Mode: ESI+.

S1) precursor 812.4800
Ion at 83.0493, int. 13 C5H7O+
Ion at 85.0285, int. 65 C4H5O2+
Ion at 95.0856, int. 9 C7H11+
Ion at 97.0284, int. 13 C5H5O2+
Ion at 107.0856, int. 15 C8H11+
Ion at 109.0284, int. 5 C6H5O2+
Ion at 109.1012, int. 25 C8H13+
Ion at 119.0852, int. 8 C9H11+
Ion at 121.1012, int. 10 C9H13+
Ion at 127.0388, int. 21 C6H7O3+
Ion at 133.1012, int. 8 C10H13+
Ion at 135.1169, int. 17 C10H15+
Ion at 145.0494, int. 38 C6H9O4+
Ion at 147.1165, int. 4 C11H15+
Ion at 149.0960, int. 10 C10H13O+
Ion at 159.1166, int. 9 C12H15+
Ion at 161.1325, int. 9 C12H17+
Ion at 173.1323, int. 12 C13H17+
Ion at 175.1482, int. 17 C13H19+
Ion at 177.1271, int. 12 C12H17O+
Ion at 179.1428, int. 39 C12H19O+
Ion at 189.1635, int. 11 C14H21+
Ion at 199.1486, int. 8 C15H19+
Ion at 217.1588, int. 48 C15H21O+
Ion at 219.1380, int. 33 C14H19O2+
Ion at 237.1483, int. 8 C14H21O3+
Ion at 245.1890, int. 5 C17H25O+
Ion at 319.2262, int. 100 C20H31O3+
Ion at 353.2467, int. 25 C24H33O2+
Ion at 369.2780, int. 17 C25H37O2+
Ion at 371.2575, int. 28 C24H35O3+
Ion at 389.2685, int. 28 C24H37O4+
Ion at 417.3142, int. 5 C30H41O+
Ion at 435.3257, int. 13 C30H43O2+
Ion at 453.3356, int. 25 C30H45O3+
Ion at 471.3469, int. 43 C30H47O4+
Assignment: Ion formula probably C42H70NO14+. A better scan would help confirm this. (p = 0.74). RT 224 s.

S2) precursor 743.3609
Ion at 351.1412, int. 26 C16H24NaO7+
Ion at 683.3397, int. 100 C36H52NaO11+
Ion at 743.3607, int. 53 precursor
Assignment: [M+Na]+ of C38H56O13; probably Cucurbitacin B 2-O-beta-D-glucoside, CC(=O)OC(C)(C)C=CC(=O)C(C)(O)C1C(O)CC2(C)C3CC=C4C(CC(OC5OC(CO)C(O)C(O)C5O)C(=O)C4(C)C)C3(C)C(=O)CC12C or a near isomer. Class: Steroids and steroid derivatives. (p = 0.87). RT 224 s.
Possible structures for C38H56O13 [M+Na]+ (probability): Cucurbitacin B 2-O-beta-D-glucoside, CC(=O)OC(C)(C)C=CC(=O)C(C)(O)C1C(O)CC2(C)C3CC=C4C(CC(OC5OC(CO)C(O)C(O)C5O)C(=O)C4(C)C)C3(C)C(=O)CC12C (0.49); CC(=O)OC(C)(C)C=CC(=O)C(C)(O)C1C(OC2OC(CO)C(O)C(O)C2O)CC2(C)C3CC=C4C(CC(O)C(=O)C4(C)C)C3(C)C(=O)CC12C (0.05); CC(=O)OC(C)(C)C=CC(=O)C(C)(O)C1C(O)CC2(C)C3CC=C4C(CC5OC6OC(CO)C(O)C(O)C6OC5(O)C4(C)C)C3(C)C(=O)CC12C (0.05); something else (0.41)

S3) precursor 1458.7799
Ion at 95.0491, int. 12 C6H7O+
Ion at 97.0647, int. 10 C6H9O+
Ion at 111.0803, int. 6 C7H11O+
Ion at 119.0855, int. 4
Ion at 123.0796, int. 4
Ion at 133.1011, int. 4
Ion at 137.0959, int. 4
Ion at 139.0750, int. 5 C8H11O2+
Ion at 145.1009, int. 4
Ion at 147.1164, int. 4
Ion at 151.1116, int. 4 C10H15O+
Ion at 159.1169, int. 6 C12H15+
Ion at 161.0959, int. 9 C11H13O+
Ion at 161.1320, int. 3
Ion at 171.1167, int. 4 C13H15+
Ion at 175.1112, int. 5 C12H15O+
Ion at 187.1107, int. 3
Ion at 189.1270, int. 9 C13H17O+
Ion at 231.1016, int. 5 C14H15O3+
Ion at 241.1582, int. 6 C17H21O+
Ion at 265.1950, int. 4
Ion at 283.2052, int. 3
Ion at 325.2162, int. 4 C22H29O2+
Ion at 343.2243, int. 4
Ion at 419.2591, int. 3
Ion at 421.2725, int. 7 C28H37O3+
Ion at 439.2841, int. 4 C28H39O4+
Ion at 445.2741, int. 5 C30H37O3+
Ion at 463.2832, int. 37 C30H39O4+
Ion at 481.2942, int. 100 C30H41O5+
Ion at 499.3047, int. 53 C30H43O6+
Assignment: [2M+NH4]+ of C38H56O13; probably Cucurbitacin B 2-O-beta-D-glucoside, CC(=O)OC(C)(C)C=CC(=O)C(C)(O)C1C(O)CC2(C)C3CC=C4C(CC(OC5OC(CO)C(O)C(O)C5O)C(=O)C4(C)C)C3(C)C(=O)CC12C or a near isomer. Another ion of the same compound would help confirm this. (p = 0.71). RT 224 s.

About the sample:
Source: Cucumis melo
MS platform: Q Exactive
Run details: material: radicle section (root); extract: methanol; treatment: Bacillus subtilis tasA mutant; time: 5 days after seed treatment; root section: inicio
Project: Roots metabolome analysis bacteria
